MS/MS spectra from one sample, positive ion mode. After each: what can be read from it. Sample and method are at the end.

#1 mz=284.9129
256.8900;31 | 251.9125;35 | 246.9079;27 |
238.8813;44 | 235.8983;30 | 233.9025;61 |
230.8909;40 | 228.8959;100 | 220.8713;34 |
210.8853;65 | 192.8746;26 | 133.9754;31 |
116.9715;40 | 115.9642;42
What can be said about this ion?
Reads as inorganic or metal-containing ion. It comes off at 10.7 min.

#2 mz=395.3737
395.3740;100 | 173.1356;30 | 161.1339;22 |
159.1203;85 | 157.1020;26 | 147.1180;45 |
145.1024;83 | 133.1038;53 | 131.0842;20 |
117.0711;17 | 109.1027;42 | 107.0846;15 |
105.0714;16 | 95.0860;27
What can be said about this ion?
By mass alone: 109.1027 C8H13+. It comes off at 9.2 min.

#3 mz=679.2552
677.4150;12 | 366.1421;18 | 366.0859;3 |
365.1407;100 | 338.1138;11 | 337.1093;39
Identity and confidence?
Formula candidates: C40H39O10+ (score 0.12, explains 88%). It comes off at 10.3 min.

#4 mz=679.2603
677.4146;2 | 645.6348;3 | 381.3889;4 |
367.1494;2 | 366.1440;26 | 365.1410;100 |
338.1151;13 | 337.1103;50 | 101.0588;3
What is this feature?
Formula candidates: C33H43O15+ (score 0.43, explains 81%). It comes off at 9.3 min.

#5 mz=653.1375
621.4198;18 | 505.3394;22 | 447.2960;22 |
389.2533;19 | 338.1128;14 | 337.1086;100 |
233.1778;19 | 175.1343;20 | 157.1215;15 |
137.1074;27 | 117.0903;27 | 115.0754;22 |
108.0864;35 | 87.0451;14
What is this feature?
By mass alone: 87.0451 C4H7O2+. It comes off at 11.2 min.

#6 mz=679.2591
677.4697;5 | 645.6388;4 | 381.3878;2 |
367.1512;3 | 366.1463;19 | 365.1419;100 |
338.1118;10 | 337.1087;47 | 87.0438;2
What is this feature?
Formula candidates: C33H43O15+ (score 0.33, explains 83%). It comes off at 9.4 min.

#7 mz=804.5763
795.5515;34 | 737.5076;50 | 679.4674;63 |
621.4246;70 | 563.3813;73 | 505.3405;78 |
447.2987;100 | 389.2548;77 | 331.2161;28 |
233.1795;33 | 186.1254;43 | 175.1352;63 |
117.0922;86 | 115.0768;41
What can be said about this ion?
Unknown. It comes off at 9.8 min.

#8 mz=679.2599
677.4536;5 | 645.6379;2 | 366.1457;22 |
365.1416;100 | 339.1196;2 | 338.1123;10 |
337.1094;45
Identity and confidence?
Formula candidates: C33H43O15+ (score 0.40, explains 82%). It comes off at 9.4 min.

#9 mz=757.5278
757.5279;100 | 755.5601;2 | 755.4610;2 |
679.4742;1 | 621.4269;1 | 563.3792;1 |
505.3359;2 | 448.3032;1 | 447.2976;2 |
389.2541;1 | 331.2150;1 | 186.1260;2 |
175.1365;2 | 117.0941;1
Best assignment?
Ion formula probably C42H75N2NaO6P+. This ion alone may not settle the call. It comes off at 9.4 min.
Peak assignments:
  679.4742 = C36H69N2NaO6P+ (C6H6 lost)
  757.5279 = precursor

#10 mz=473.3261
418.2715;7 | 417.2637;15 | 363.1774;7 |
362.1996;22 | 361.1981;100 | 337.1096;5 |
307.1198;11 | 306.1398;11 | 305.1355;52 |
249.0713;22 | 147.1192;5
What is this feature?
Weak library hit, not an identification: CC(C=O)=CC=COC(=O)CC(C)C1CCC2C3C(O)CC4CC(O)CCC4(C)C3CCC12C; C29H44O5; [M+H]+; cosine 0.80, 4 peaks. Losses from the precursor: C4H8 to 417.2637. It comes off at 9.3 min.

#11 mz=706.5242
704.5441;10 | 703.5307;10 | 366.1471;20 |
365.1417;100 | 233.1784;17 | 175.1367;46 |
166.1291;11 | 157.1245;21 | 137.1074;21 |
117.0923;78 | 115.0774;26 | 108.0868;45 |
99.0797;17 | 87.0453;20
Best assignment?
By mass alone: 115.0774 C6H11O2+, 87.0453 C4H7O2+. It comes off at 9.2 min.

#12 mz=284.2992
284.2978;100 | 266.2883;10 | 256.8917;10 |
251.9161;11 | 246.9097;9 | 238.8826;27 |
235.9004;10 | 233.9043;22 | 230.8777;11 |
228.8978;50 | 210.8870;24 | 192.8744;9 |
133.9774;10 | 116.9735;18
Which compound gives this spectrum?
Reads as inorganic or metal-containing ion. It comes off at 9.2 min.

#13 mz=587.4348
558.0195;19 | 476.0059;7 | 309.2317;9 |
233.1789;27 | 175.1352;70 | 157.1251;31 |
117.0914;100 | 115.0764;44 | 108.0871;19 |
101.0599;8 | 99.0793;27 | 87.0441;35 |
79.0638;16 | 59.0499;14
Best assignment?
By mass alone: 87.0441 C4H7O2+, 59.0499 C3H7O+. It comes off at 10.4 min.

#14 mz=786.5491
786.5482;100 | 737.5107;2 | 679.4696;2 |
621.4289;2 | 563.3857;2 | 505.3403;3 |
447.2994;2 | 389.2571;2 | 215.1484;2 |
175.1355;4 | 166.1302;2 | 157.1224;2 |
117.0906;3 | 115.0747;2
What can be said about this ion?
A weak lead: PC O-36:6, C44H78NO7P, [M+Na]+. This ion alone may not settle the call. It comes off at 9.5 min.
Peak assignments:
  115.0747 = C6H11O2+
  117.0906 = C6H13O2+
  157.1224 = C9H17O2+
  786.5482 = precursor

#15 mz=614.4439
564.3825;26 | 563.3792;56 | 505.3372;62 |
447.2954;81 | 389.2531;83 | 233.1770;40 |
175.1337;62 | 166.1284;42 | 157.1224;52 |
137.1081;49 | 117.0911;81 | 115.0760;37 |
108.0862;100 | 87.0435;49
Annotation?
By mass alone: 137.1081 C8H13N2+, 87.0435 C4H7O2+. It comes off at 10.7 min.

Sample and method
Source: Homo sapiens
Mass spectrometer: maXis
Preparation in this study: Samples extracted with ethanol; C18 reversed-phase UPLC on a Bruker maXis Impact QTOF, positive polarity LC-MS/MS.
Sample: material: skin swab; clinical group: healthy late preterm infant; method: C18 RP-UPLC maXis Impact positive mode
